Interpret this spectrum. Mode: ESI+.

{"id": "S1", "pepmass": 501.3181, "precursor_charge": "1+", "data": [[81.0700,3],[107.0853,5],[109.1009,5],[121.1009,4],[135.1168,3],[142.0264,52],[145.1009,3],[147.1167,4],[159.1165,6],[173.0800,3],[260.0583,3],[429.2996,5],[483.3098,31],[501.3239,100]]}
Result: Tentative formulas, best first: C28H46NaO6+ (score 0.44, explains 78%). Fragments with one fitting formula: 159.1165 C12H15+, 147.1167 C11H15+, 145.1009 C11H13+, 135.1168 C10H15+, 121.1009 C9H13+, 109.1009 C8H13+, 107.0853 C8H11+, 81.0700 C6H9+. tR 283 s.

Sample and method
Source: Rattus norvegicus
Mass spectrometer: maXis
Study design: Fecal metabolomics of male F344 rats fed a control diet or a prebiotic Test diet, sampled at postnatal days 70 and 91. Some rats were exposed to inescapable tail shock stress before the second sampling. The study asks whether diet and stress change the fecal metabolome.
Material: feces
Method: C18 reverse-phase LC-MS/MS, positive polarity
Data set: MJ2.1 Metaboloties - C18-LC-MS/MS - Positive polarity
Tags: MJ2.1 metabolites
